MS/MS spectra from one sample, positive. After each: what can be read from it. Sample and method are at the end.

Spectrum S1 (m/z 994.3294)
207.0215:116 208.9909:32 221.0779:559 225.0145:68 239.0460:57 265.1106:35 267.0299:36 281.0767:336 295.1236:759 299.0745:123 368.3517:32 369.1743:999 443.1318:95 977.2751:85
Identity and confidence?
Likely siloxane background ion. This scan alone may not settle the call. Elutes at 68.2 min.

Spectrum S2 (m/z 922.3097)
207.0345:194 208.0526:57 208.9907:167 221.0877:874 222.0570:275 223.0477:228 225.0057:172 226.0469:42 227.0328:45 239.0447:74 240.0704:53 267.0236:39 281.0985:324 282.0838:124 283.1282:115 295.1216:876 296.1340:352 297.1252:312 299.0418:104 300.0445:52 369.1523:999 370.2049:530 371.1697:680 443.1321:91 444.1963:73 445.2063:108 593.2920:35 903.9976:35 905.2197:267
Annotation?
Likely siloxane background ion. This scan alone may not settle the call. Elutes at 67.4 min.

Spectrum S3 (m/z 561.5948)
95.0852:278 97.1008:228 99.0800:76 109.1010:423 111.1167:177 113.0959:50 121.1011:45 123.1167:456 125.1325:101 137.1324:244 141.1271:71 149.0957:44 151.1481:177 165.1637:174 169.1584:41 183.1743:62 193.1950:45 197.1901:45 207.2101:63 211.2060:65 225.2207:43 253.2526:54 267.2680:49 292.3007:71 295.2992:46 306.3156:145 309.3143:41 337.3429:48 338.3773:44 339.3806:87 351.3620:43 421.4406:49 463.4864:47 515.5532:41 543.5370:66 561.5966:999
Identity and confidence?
Tentative composition C39H77O+. Elutes at 68.0 min.
Fragment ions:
  95.0852 = C7H11+
  97.1008 = C7H13+
  99.0800 = C6H11O+
  109.1010 = C8H13+
  111.1167 = C8H15+
  113.0959 = C7H13O+
  121.1011 = C9H13+
  123.1167 = C9H15+
  125.1325 = C9H17+
  137.1324 = C10H17+
  141.1271 = C9H17O+
  151.1481 = C11H19+
  165.1637 = C12H21+
  169.1584 = C11H21O+
  183.1743 = C12H23O+
  193.1950 = C14H25+
  197.1901 = C13H25O+
  207.2101 = C15H27+
  211.2060 = C14H27O+
  225.2207 = C15H29O+
  253.2526 = C17H33O+
  267.2680 = C18H35O+
  295.2992 = C20H39O+
  309.3143 = C21H41O+
  351.3620 = C24H47O+
  421.4406 = C29H57O+
  463.4864 = C32H63O+
  515.5532 = C37H71+
  561.5966 = precursor
Structure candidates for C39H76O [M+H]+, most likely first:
  nonatriacont-30-en-2-one, CCCCCCCCC=CCCCCCCCCCCCCCCCCCCCCCCCCCCCC(C)=O 35%
  not listed 65%

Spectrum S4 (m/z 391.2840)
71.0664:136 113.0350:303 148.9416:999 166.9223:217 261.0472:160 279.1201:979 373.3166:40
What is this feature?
Tentative composition C24H39O4+. This scan alone may not settle the call. Some main peaks are unassigned, so the spectrum may be mixed. Elutes at 68.4 min.

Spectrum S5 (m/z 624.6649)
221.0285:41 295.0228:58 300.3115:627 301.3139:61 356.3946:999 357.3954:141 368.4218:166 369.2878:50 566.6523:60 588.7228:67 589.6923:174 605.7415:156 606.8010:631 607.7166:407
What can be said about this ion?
Likely inorganic or metal-containing ion. This scan alone may not settle the call. Elutes at 67.0 min.

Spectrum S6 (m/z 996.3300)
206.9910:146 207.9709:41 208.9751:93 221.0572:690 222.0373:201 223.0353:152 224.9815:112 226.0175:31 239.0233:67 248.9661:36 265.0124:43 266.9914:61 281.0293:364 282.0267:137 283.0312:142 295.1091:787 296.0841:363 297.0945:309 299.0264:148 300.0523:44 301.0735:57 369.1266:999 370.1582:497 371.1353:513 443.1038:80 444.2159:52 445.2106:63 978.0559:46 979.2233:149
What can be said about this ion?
Likely siloxane background ion. This scan alone may not settle the call. Elutes at 68.2 min.

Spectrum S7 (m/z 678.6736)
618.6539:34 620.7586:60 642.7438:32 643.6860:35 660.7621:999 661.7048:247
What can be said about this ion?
Tentative composition C44H88NO3+. This scan alone may not settle the call. Some main peaks are unassigned, so the spectrum may be mixed. Elutes at 67.3 min.

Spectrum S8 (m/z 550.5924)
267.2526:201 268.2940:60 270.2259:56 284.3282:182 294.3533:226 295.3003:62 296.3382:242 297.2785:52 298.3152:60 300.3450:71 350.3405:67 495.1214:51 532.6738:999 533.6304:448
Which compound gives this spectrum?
Composition C37H76NO+; not identified further. This scan alone may not settle the call. Elutes at 67.9 min.

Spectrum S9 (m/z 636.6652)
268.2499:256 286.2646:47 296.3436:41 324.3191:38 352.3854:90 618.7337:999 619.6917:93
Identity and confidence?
Tentative composition C42H86NO2+. Some main peaks are unassigned, so the spectrum may be mixed. Elutes at 67.1 min.

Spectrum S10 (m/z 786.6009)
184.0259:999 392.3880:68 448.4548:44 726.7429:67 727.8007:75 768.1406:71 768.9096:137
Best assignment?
Tentative composition C44H85NO8P+. Some main peaks are unassigned, so the spectrum may be mixed. Elutes at 67.7 min.

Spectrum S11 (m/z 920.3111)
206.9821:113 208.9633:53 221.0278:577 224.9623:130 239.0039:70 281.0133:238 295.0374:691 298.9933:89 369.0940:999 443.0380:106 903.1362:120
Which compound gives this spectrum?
Likely siloxane background ion. This scan alone may not settle the call. Elutes at 67.4 min.

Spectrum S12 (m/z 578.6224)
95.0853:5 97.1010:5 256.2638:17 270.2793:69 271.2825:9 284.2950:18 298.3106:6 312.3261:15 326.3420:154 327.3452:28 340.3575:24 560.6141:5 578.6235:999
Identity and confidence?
[M+H]+ of C39H79NO; a weak lead is N-octadecylhenicosanamide, CCCCCCCCCCCCCCCCCCCCC(=O)NCCCCCCCCCCCCCCCCCC or something close to it. Elutes at 67.8 min.
Fragment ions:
  256.2638 = C16H34NO+
  270.2793 = C17H36NO+
  284.2950 = C18H38NO+
  298.3106 = C19H40NO+
  312.3261 = C20H42NO+
  326.3420 = C21H44NO+
  340.3575 = C22H46NO+
  578.6235 = precursor
Structure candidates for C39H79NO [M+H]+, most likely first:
  N-octadecylhenicosanamide, CCCCCCCCCCCCCCCCCCCCC(=O)NCCCCCCCCCCCCCCCCCC 24%
  CCCCCCCCCCCCCCCCCCCCCC(=O)NCCCCCCCCCCCCCCCCC (in silico) 3%
  CCCCCCCCCCCCCCCCCCCCCCNC(=O)CCCCCCCCCCCCCCCC (in silico) 3%
  not listed 70%

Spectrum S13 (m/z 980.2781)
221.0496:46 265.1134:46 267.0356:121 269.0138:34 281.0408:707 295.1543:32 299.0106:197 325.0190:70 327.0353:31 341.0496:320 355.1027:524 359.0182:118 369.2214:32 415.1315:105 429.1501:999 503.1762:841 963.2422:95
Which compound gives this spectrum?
Likely siloxane background ion. This scan alone may not settle the call. Elutes at 67.5 min.

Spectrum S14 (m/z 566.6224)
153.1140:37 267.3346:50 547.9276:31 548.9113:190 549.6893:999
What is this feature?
Tentative composition C38H80NO+. This scan alone may not settle the call. Some main peaks are unassigned, so the spectrum may be mixed. Elutes at 67.4 min.

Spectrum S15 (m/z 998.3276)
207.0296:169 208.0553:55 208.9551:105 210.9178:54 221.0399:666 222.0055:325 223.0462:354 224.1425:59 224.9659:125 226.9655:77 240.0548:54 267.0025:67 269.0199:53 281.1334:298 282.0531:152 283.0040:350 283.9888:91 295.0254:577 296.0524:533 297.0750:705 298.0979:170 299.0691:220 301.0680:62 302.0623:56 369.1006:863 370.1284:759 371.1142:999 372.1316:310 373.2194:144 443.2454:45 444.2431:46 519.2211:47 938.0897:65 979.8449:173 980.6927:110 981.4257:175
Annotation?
Likely siloxane background ion. This scan alone may not settle the call. Elutes at 68.3 min.

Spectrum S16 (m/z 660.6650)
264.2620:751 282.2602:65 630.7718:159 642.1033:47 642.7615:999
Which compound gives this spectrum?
Tentative composition C44H86NO2+. Some main peaks are unassigned, so the spectrum may be mixed. Elutes at 67.2 min.

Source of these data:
Species: Homo sapiens
Mass spectrometer: LTQ Orbitrap Velos
Material: primary lung fibroblasts
Time: 0 h
Method: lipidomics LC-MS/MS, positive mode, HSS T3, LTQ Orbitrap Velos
Treatment: mock infection (no virus)
Dataset: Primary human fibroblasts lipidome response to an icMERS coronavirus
